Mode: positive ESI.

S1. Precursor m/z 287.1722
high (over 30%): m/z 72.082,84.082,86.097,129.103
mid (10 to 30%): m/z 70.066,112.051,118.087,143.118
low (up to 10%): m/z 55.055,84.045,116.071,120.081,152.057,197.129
Low-mass fragments fit 120.081 C8H10N+, 118.087 C5H12NO2+, 116.071 C5H10NO2+, 112.051 C4H6N3O+, 86.097 C5H12N+, 84.082 C5H10N+, 84.045 C4H6NO+, 72.082 C4H10N+, 70.066 C4H8N+, 55.055 C4H7+. Tentative formulas, best first: C12H23N4O4+, score 0.40. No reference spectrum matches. tR 9.1 min.

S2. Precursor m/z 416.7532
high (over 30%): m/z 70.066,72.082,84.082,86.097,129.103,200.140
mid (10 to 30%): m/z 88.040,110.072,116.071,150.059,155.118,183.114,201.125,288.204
Low-mass fragments fit 129.103 C6H13N2O+, 116.071 C5H10NO2+, 110.072 C5H8N3+, 88.040 C3H6NO2+, 86.097 C5H12N+, 84.082 C5H10N+, 72.082 C4H10N+, 70.066 C4H8N+. No confident formula. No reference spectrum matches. tR 9.1 min.

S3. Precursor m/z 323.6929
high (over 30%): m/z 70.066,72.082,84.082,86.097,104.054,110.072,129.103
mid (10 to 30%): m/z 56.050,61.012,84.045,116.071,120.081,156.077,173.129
Low-mass fragments fit 120.081 C8H10N+, 116.071 C5H10NO2+, 110.072 C5H8N3+, 86.097 C5H12N+, 84.082 C5H10N+, 84.045 C4H6NO+, 72.082 C4H10N+, 70.066 C4H8N+, 56.050 C3H6N+. No confident formula. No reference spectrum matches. tR 9.2 min.

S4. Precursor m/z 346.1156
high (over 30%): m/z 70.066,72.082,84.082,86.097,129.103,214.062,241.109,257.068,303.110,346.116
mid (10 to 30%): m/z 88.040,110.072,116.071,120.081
Neutral losses: HNCO to 303.110. Low-mass fragments fit 129.103 C6H13N2O+, 120.081 C8H10N+, 116.071 C5H10NO2+, 110.072 C5H8N3+, 88.040 C3H6NO2+, 86.097 C5H12N+, 84.082 C5H10N+, 72.082 C4H10N+, 70.066 C4H8N+. Tentative formulas, best first: C15H16N5O5+, score 0.34. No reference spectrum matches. tR 9.2 min.

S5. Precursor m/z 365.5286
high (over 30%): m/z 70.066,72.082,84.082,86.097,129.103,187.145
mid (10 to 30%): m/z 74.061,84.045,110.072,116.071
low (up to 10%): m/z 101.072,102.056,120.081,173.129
Low-mass fragments fit 129.103 C6H13N2O+, 120.081 C8H10N+, 116.071 C5H10NO2+, 110.072 C5H8N3+, 102.056 C4H8NO2+, 101.072 C4H9N2O+, 86.097 C5H12N+, 84.082 C5H10N+, 84.045 C4H6NO+, 74.061 C3H8NO+, 72.082 C4H10N+, 70.066 C4H8N+. No confident formula. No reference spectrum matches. tR 9.2 min.

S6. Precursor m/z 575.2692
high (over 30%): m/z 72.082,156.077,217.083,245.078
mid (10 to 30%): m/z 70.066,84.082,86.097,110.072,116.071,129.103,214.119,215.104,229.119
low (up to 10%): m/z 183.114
Tentative composition C23H39N6O11+. tR 9.2 min.
Fragment ions: 245.078 C9H13N2O6+; 229.119 C10H17N2O4+; 217.083 C8H13N2O5+; 215.104 C9H15N2O4+; 214.119 C9H16N3O3+; 183.114 C9H15N2O2+; 156.077 C6H10N3O2+; 129.103 C6H13N2O+; 116.071 C5H10NO2+; 110.072 C5H8N3+; 86.097 C5H12N+; 84.082 C5H10N+; 72.082 C4H10N+; 70.066 C4H8N+

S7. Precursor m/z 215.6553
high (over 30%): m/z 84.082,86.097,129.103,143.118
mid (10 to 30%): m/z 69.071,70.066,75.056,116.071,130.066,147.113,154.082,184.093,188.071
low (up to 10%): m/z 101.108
No confident formula. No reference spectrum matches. tR 9.2 min.

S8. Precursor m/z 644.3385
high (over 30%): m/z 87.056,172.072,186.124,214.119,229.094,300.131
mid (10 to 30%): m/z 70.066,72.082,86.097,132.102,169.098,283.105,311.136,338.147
Ion C26H46N9O10+, likely [M+H]+ of C26H45N9O10; structure open. Class: Carboxylic acids and derivatives. tR 9.2 min.
Fragment ions: 214.119 C9H16N3O3+; 186.124 C8H16N3O2+; 172.072 C6H10N3O3+; 169.098 C8H13N2O2+; 132.102 C6H14NO2+; 87.056 C3H7N2O+; 86.097 C5H12N+; 72.082 C4H10N+; 70.066 C4H8N+

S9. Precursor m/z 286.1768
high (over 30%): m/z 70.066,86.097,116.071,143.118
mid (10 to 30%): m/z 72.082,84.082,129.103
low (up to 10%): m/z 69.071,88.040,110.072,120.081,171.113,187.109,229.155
Tentatively Gly-Ile-Pro, CCC(C)C(NC(=O)CN)C(=O)N1CCCC1C(=O)O or a related isomer (C13H23N3O4, [M+H]+). Class: Carboxylic acids and derivatives. tR 9.3 min.
Fragment ions: 229.155 C11H21N2O3+ (loss of C2H3NO); 187.109 C8H15N2O3+ (loss of C5H9NO); 171.113 C8H15N2O2+; 143.118 C7H15N2O+; 129.103 C6H13N2O+; 120.081 C8H10N+; 116.071 C5H10NO2+; 110.072 C5H8N3+; 88.040 C3H6NO2+; 86.097 C5H12N+; 84.082 C5H10N+; 72.082 C4H10N+; 70.066 C4H8N+
Chance of each structure for C13H23N3O4 [M+H]+: Gly-Ile-Pro, CCC(C)C(NC(=O)CN)C(=O)N1CCCC1C(=O)O (0.30); Gly-Leu-Pro, CC(C)CC(NC(=O)CN)C(=O)N1CCCC1C(=O)O (0.07); not listed (0.63)

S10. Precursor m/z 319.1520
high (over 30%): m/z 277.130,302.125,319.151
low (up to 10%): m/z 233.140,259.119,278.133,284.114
Tentative formulas, best first: C13H23N2O7+, score 0.76. Under C13H23N2O7+: assigned ions: 302.125 C13H20NO7+, 284.114 C13H18NO6+, 277.130 C12H21O7+, 259.119 C12H19O6+. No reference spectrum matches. tR 9.3 min.

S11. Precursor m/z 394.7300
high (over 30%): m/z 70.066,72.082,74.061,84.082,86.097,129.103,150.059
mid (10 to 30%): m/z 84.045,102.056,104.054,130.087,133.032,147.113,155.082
Low-mass fragments fit 147.113 C6H15N2O2+, 130.087 C6H12NO2+, 129.103 C6H13N2O+, 102.056 C4H8NO2+, 86.097 C5H12N+, 84.082 C5H10N+, 84.045 C4H6NO+, 74.061 C3H8NO+, 72.082 C4H10N+, 70.066 C4H8N+. No confident formula. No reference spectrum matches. tR 9.3 min.

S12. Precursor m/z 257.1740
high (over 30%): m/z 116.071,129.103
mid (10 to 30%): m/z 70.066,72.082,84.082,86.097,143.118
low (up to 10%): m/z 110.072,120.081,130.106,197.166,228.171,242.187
Low-mass fragments fit 120.081 C8H10N+, 86.097 C5H12N+, 84.082 C5H10N+, 72.082 C4H10N+, 70.066 C4H8N+. No confident formula. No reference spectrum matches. tR 9.3 min.

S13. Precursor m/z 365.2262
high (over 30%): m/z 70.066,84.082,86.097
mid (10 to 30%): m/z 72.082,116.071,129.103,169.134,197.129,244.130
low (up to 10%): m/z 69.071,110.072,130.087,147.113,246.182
Tentative formulas, best first: C20H33N2O2S+, score 0.56. The first would be C20H32N2O2S as [M+H]+. Under C20H33N2O2S+: fragment formulas: 197.129 C10H17N2O2+, 169.134 C9H17N2O+, 147.113 C6H15N2O2+, 130.087 C6H12NO2+, 129.103 C6H13N2O+, 116.071 C5H10NO2+, 86.097 C5H12N+, 84.082 C5H10N+, 72.082 C4H10N+, 70.066 C4H8N+, 69.071 C5H9+. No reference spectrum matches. tR 9.3 min.

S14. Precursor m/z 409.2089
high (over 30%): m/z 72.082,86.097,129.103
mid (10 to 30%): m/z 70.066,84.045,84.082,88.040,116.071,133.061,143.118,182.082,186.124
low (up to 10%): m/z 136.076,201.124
Low-mass fragments fit 129.103 C6H13N2O+, 116.071 C5H10NO2+, 88.040 C3H6NO2+, 86.097 C5H12N+, 84.082 C5H10N+, 84.045 C4H6NO+, 72.082 C4H10N+, 70.066 C4H8N+. Tentative formulas, best first: C19H29N4O6+, score 0.19. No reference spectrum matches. tR 9.3 min.

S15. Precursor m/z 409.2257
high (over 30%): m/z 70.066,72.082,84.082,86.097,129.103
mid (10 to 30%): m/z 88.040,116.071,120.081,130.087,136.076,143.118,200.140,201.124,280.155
Low-mass fragments fit 130.087 C6H12NO2+, 129.103 C6H13N2O+, 120.081 C8H10N+, 116.071 C5H10NO2+, 88.040 C3H6NO2+, 86.097 C5H12N+, 84.082 C5H10N+, 72.082 C4H10N+, 70.066 C4H8N+. No confident formula. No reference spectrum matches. tR 9.3 min.

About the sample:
Species: Mus musculus
Instrument: Q-Exactive
Study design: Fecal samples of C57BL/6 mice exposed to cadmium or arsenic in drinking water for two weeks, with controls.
Medium: drinking water
Time: 2 weeks exposure
Method: nanoLC Q-Exactive positive DDA
Strain: C57BL/6
Material: feces
Data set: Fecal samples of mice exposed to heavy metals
